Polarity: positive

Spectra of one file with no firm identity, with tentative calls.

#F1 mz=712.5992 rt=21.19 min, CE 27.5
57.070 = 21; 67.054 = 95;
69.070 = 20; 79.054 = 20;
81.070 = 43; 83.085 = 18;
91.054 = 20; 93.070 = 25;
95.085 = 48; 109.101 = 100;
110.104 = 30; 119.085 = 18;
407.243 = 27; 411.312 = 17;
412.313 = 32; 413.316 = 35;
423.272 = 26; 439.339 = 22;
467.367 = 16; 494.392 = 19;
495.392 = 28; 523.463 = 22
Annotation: Tentative composition C42H80NO7+. The selected precursor is its M+2 isotope peak. (p = 0.79)

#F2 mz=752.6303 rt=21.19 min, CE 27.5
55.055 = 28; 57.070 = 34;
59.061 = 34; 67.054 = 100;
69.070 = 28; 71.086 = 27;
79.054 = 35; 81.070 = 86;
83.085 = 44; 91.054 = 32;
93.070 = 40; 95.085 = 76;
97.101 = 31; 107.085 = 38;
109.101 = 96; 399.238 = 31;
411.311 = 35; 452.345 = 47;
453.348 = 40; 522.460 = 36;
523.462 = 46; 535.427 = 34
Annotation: Tentative composition C45H84NO7+.

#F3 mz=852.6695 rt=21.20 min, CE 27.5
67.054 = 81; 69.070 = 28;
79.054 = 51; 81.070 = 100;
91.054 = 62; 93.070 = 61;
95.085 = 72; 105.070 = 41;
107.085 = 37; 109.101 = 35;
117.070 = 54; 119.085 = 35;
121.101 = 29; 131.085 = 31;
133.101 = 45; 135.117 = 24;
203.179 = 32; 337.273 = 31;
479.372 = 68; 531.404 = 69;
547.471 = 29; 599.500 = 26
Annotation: By mass alone: 135.117 C10H15+, 133.101 C10H13+, 131.085 C10H11+, 119.085 C9H11+, 117.070 C9H9+, 109.101 C8H13+, 107.085 C8H11+, 105.070 C8H9+, 95.085 C7H11+, 93.070 C7H9+, 91.054 C7H7+, 81.070 C6H9+, 79.054 C6H7+, 69.070 C5H9+, 67.054 C5H7+. Possible markers: 91.054 (benzyl or tropylium). No confident formula. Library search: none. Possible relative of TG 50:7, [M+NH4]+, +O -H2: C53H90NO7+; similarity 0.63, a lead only.

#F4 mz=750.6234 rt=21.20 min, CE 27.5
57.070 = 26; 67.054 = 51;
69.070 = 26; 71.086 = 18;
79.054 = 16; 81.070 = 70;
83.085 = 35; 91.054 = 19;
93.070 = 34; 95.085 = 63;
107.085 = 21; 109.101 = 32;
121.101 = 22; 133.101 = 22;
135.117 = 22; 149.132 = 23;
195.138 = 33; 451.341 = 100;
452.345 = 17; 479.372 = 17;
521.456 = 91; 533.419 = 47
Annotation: Tentative composition C45H84NO7+.
Fragment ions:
533.419 C33H57O5+
521.456 C33H61O4+
479.372 C29H51O5+
451.341 C27H47O5+
195.138 C12H19O2+
149.132 C11H17+
135.117 C10H15+
133.101 C10H13+
109.101 C8H13+
107.085 C8H11+
95.085 C7H11+
93.070 C7H9+
91.054 C7H7+
83.085 C6H11+
81.070 C6H9+
79.054 C6H7+
71.086 C5H11+
69.070 C5H9+
67.054 C5H7+
57.070 C4H9+

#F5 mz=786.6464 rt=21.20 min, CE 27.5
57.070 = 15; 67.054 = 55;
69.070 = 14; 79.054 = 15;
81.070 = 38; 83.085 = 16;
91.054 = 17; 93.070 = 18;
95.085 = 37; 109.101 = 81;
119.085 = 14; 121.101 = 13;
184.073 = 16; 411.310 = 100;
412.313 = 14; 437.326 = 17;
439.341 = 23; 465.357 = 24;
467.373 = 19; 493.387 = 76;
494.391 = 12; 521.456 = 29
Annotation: By mass alone: 119.085 C9H11+, 109.101 C8H13+, 95.085 C7H11+, 93.070 C7H9+, 91.054 C7H7+, 83.085 C6H11+, 81.070 C6H9+, 79.054 C6H7+, 69.070 C5H9+, 67.054 C5H7+, 57.070 C4H9+. Possible markers: 91.054 (benzyl or tropylium). No confident formula. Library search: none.

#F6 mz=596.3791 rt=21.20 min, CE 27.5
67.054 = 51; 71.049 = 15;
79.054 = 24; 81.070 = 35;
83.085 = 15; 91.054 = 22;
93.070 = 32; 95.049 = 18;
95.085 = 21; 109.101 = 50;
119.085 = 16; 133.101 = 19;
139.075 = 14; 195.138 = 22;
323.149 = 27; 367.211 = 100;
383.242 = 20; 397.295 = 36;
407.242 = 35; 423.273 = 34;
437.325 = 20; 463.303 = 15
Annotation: Tentative composition C32H54NO9+. (p = 0.87).
Fragment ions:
437.325 C26H45O5+
423.273 C24H39O6+
407.242 C23H35O6+
397.295 C23H41O5+
383.242 C21H35O6+
367.211 C20H31O6+
323.149 C17H23O6+
195.138 C12H19O2+
139.075 C8H11O2+
133.101 C10H13+
119.085 C9H11+
109.101 C8H13+
95.085 C7H11+
95.049 C6H7O+
93.070 C7H9+
91.054 C7H7+
83.085 C6H11+
81.070 C6H9+
79.054 C6H7+
71.049 C4H7O+
67.054 C5H7+

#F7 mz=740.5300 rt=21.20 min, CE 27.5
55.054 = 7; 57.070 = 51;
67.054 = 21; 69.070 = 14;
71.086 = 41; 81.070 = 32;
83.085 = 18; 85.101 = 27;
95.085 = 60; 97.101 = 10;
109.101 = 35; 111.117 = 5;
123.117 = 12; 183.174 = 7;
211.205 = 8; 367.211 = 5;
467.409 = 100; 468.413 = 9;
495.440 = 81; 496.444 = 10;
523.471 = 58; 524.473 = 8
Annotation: Tentative composition C41H74NO10+. (p = 0.58).
Fragment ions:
523.471 C33H63O4+
495.440 C31H59O4+
467.409 C29H55O4+
367.211 C20H31O6+
211.205 C14H27O+
183.174 C12H23O+
111.117 C8H15+
109.101 C8H13+
97.101 C7H13+
95.085 C7H11+
85.101 C6H13+
83.085 C6H11+
81.070 C6H9+
71.086 C5H11+
69.070 C5H9+
67.054 C5H7+
57.070 C4H9+
55.054 C4H7+

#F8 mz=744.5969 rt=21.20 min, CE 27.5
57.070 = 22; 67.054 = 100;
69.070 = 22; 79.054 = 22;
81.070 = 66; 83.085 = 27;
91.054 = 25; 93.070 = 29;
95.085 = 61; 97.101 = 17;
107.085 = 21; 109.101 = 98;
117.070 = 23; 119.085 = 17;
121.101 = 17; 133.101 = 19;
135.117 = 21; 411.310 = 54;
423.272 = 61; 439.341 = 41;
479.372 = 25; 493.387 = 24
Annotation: Tentative composition C42H82NO9+. (p = 0.51).
Fragment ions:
439.341 C26H47O5+
411.310 C24H43O5+
135.117 C10H15+
133.101 C10H13+
119.085 C9H11+
117.070 C9H9+
109.101 C8H13+
107.085 C8H11+
97.101 C7H13+
95.085 C7H11+
93.070 C7H9+
91.054 C7H7+
83.085 C6H11+
81.070 C6H9+
79.054 C6H7+
69.070 C5H9+
67.054 C5H7+
57.070 C4H9+

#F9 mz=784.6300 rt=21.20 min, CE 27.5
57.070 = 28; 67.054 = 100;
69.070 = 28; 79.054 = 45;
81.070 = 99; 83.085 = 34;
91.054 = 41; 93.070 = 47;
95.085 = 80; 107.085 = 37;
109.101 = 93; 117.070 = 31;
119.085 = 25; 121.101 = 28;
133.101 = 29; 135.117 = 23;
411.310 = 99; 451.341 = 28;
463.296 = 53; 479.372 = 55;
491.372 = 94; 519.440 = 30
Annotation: By mass alone: 135.117 C10H15+, 133.101 C10H13+, 119.085 C9H11+, 117.070 C9H9+, 109.101 C8H13+, 107.085 C8H11+, 95.085 C7H11+, 93.070 C7H9+, 91.054 C7H7+, 83.085 C6H11+, 81.070 C6H9+, 79.054 C6H7+, 69.070 C5H9+, 67.054 C5H7+, 57.070 C4H9+. Possible markers: 91.054 (benzyl or tropylium). No confident formula. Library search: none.

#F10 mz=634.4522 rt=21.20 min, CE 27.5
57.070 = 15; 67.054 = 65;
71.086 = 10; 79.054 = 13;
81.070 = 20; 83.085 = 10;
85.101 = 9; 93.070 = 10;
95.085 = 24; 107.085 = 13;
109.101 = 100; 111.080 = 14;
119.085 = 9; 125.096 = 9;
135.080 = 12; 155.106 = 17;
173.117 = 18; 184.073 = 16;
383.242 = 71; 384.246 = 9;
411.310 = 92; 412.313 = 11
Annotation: Tentative composition C33H64NO10+.
Fragment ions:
411.310 C24H43O5+
173.117 C9H17O3+
155.106 C9H15O2+
135.080 C9H11O+
125.096 C8H13O+
119.085 C9H11+
111.080 C7H11O+
109.101 C8H13+
107.085 C8H11+
95.085 C7H11+
93.070 C7H9+
85.101 C6H13+
83.085 C6H11+
81.070 C6H9+
79.054 C6H7+
71.086 C5H11+
67.054 C5H7+
57.070 C4H9+

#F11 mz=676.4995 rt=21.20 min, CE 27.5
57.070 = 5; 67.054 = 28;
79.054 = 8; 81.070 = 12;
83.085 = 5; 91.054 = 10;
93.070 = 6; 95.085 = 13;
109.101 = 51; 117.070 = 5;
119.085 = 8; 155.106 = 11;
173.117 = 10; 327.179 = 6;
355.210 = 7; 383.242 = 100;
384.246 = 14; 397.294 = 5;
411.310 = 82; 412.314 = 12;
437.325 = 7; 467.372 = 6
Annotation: By mass alone: 173.117 C9H17O3+, 155.106 C9H15O2+, 119.085 C9H11+, 117.070 C9H9+, 109.101 C8H13+, 95.085 C7H11+, 93.070 C7H9+, 91.054 C7H7+, 83.085 C6H11+, 81.070 C6H9+, 79.054 C6H7+, 67.054 C5H7+, 57.070 C4H9+. No confident formula. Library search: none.

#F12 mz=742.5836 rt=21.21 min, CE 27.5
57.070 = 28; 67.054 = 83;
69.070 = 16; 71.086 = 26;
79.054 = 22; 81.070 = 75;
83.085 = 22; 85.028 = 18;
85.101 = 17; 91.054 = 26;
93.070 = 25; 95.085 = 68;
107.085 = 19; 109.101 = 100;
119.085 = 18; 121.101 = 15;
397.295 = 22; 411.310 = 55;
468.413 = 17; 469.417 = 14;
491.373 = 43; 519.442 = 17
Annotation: By mass alone: 119.085 C9H11+, 109.101 C8H13+, 107.085 C8H11+, 95.085 C7H11+, 93.070 C7H9+, 91.054 C7H7+, 85.101 C6H13+, 85.028 C4H5O2+, 83.085 C6H11+, 81.070 C6H9+, 79.054 C6H7+, 71.086 C5H11+, 69.070 C5H9+, 67.054 C5H7+, 57.070 C4H9+. Possible markers: 91.054 (benzyl or tropylium). No confident formula. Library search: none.

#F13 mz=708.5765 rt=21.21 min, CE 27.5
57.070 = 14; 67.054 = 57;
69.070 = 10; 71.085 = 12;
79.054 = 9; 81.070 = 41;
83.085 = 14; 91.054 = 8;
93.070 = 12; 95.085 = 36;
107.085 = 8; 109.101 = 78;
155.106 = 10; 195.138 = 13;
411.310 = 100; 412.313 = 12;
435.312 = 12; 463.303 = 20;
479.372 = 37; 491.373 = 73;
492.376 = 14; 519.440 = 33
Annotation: Ion C42H78NO7+, likely [M+NH4]+ of C42H74O7; structure open. (p = 0.89).
Fragment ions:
519.440 C33H59O4+
491.373 C30H51O5+
479.372 C29H51O5+
411.310 C24H43O5+
195.138 C12H19O2+
155.106 C9H15O2+
109.101 C8H13+
107.085 C8H11+
95.085 C7H11+
93.070 C7H9+
91.054 C7H7+
83.085 C6H11+
81.070 C6H9+
79.054 C6H7+
71.085 C5H11+
69.070 C5H9+
67.054 C5H7+
57.070 C4H9+

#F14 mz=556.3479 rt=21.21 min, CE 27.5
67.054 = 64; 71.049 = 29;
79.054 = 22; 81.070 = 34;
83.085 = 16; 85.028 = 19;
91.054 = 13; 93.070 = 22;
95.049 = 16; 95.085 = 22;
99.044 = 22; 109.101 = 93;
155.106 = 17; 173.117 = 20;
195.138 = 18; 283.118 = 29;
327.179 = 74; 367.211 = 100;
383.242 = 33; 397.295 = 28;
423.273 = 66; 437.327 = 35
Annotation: Tentative composition C29H50NO9+.
Fragment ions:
437.327 C26H45O5+
423.273 C24H39O6+
397.295 C23H41O5+
383.242 C21H35O6+
367.211 C20H31O6+
327.179 C17H27O6+
283.118 C14H19O6+
195.138 C12H19O2+
173.117 C9H17O3+
155.106 C9H15O2+
109.101 C8H13+
99.044 C5H7O2+
95.085 C7H11+
95.049 C6H7O+
93.070 C7H9+
91.054 C7H7+
85.028 C4H5O2+
83.085 C6H11+
81.070 C6H9+
79.054 C6H7+
71.049 C4H7O+
67.054 C5H7+

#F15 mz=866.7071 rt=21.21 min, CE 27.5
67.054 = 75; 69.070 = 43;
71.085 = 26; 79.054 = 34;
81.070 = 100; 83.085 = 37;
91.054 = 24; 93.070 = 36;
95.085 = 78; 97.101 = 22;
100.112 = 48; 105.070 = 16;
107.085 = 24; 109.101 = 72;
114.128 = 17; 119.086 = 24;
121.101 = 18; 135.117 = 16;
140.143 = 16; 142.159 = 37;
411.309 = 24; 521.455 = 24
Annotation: By mass alone: 142.159 C9H20N+, 140.143 C9H18N+, 135.117 C10H15+, 119.086 C9H11+, 114.128 C7H16N+, 109.101 C8H13+, 107.085 C8H11+, 105.070 C8H9+, 100.112 C6H14N+, 97.101 C7H13+, 95.085 C7H11+, 93.070 C7H9+, 91.054 C7H7+, 83.085 C6H11+, 81.070 C6H9+, 79.054 C6H7+, 71.085 C5H11+, 69.070 C5H9+, 67.054 C5H7+. Possible markers: 91.054 (benzyl or tropylium). No confident formula. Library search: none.

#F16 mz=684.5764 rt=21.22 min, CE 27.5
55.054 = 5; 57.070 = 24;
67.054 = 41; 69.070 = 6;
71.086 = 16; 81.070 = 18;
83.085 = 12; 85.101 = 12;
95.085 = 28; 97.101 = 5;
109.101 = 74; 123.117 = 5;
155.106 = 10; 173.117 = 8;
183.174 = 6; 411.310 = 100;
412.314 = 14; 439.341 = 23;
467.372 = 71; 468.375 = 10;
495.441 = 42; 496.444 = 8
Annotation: Tentative composition C40H78NO7+.
Fragment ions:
495.441 C31H59O4+
467.372 C28H51O5+
439.341 C26H47O5+
411.310 C24H43O5+
183.174 C12H23O+
173.117 C9H17O3+
155.106 C9H15O2+
109.101 C8H13+
97.101 C7H13+
95.085 C7H11+
85.101 C6H13+
83.085 C6H11+
81.070 C6H9+
71.086 C5H11+
69.070 C5H9+
67.054 C5H7+
57.070 C4H9+
55.054 C4H7+

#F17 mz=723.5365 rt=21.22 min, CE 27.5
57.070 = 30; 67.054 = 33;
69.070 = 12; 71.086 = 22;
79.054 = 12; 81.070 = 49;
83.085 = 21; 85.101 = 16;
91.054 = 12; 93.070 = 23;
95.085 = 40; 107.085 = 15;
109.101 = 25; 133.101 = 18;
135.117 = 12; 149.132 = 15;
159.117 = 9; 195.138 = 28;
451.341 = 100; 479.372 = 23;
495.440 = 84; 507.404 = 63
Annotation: By mass alone: 159.117 C12H15+, 149.132 C11H17+, 135.117 C10H15+, 133.101 C10H13+, 109.101 C8H13+, 107.085 C8H11+, 95.085 C7H11+, 93.070 C7H9+, 91.054 C7H7+, 85.101 C6H13+, 83.085 C6H11+, 81.070 C6H9+, 79.054 C6H7+, 71.086 C5H11+, 69.070 C5H9+, 67.054 C5H7+, 57.070 C4H9+. No confident formula. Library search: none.

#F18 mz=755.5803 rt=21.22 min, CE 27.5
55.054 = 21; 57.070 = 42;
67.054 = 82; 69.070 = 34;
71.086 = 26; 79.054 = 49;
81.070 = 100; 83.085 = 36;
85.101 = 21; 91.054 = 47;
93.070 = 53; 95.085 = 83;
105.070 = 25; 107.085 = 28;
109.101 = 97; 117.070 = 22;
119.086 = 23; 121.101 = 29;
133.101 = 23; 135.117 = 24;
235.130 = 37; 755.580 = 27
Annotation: Tentative composition C45H80NaO7+.
Fragment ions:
755.580 C45H80NaO7+ (precursor)
235.130 C12H20NaO3+
135.117 C10H15+
133.101 C10H13+
119.086 C9H11+
117.070 C9H9+
109.101 C8H13+
107.085 C8H11+
105.070 C8H9+
95.085 C7H11+
93.070 C7H9+
91.054 C7H7+
85.101 C6H13+
83.085 C6H11+
81.070 C6H9+
79.054 C6H7+
71.086 C5H11+
69.070 C5H9+
67.054 C5H7+
57.070 C4H9+
55.054 C4H7+

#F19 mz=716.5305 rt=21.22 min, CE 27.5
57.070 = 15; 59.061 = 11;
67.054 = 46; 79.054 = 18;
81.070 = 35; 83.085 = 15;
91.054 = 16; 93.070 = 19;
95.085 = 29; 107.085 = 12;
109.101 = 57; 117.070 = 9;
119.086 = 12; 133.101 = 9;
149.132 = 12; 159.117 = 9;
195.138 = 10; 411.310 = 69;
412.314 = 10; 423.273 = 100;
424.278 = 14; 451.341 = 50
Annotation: By mass alone: 159.117 C12H15+, 149.132 C11H17+, 133.101 C10H13+, 119.086 C9H11+, 117.070 C9H9+, 109.101 C8H13+, 107.085 C8H11+, 95.085 C7H11+, 93.070 C7H9+, 91.054 C7H7+, 83.085 C6H11+, 81.070 C6H9+, 79.054 C6H7+, 67.054 C5H7+, 59.061 C2H7N2+, 57.070 C4H9+. Possible markers: 91.054 (benzyl or tropylium). No confident formula. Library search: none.

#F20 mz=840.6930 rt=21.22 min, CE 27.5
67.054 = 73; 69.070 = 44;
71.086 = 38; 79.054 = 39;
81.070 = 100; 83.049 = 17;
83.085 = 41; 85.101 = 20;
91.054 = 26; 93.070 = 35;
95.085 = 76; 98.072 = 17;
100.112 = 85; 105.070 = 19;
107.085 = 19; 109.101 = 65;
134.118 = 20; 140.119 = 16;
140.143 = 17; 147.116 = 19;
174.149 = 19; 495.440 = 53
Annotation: By mass alone: 147.116 C11H15+, 140.143 C9H18N+, 109.101 C8H13+, 107.085 C8H11+, 105.070 C8H9+, 100.112 C6H14N+, 95.085 C7H11+, 93.070 C7H9+, 91.054 C7H7+, 85.101 C6H13+, 83.085 C6H11+, 83.049 C5H7O+, 81.070 C6H9+, 79.054 C6H7+, 71.086 C5H11+, 69.070 C5H9+, 67.054 C5H7+. Possible markers: 91.054 (benzyl or tropylium). No confident formula. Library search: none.

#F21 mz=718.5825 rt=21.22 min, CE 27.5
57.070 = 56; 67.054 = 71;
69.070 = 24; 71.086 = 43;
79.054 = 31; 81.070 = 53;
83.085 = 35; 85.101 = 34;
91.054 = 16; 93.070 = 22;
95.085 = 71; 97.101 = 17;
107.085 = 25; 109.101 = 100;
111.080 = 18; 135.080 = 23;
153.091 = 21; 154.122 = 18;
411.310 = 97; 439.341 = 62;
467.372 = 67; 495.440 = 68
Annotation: By mass alone: 154.122 C9H16NO+, 153.091 C9H13O2+, 135.080 C9H11O+, 111.080 C7H11O+, 109.101 C8H13+, 107.085 C8H11+, 97.101 C7H13+, 95.085 C7H11+, 93.070 C7H9+, 91.054 C7H7+, 85.101 C6H13+, 83.085 C6H11+, 81.070 C6H9+, 79.054 C6H7+, 71.086 C5H11+, 69.070 C5H9+, 67.054 C5H7+, 57.070 C4H9+. Possible markers: 91.054 (benzyl or tropylium). No confident formula. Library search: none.

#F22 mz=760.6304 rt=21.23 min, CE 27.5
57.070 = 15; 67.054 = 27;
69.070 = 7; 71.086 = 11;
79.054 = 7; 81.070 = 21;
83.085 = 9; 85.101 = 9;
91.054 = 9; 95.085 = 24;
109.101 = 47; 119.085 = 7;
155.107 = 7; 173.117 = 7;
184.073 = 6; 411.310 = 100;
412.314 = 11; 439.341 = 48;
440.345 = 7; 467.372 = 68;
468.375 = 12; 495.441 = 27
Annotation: By mass alone: 173.117 C9H17O3+, 155.107 C9H15O2+, 119.085 C9H11+, 109.101 C8H13+, 95.085 C7H11+, 91.054 C7H7+, 85.101 C6H13+, 83.085 C6H11+, 81.070 C6H9+, 79.054 C6H7+, 71.086 C5H11+, 69.070 C5H9+, 67.054 C5H7+, 57.070 C4H9+. No confident formula. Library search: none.
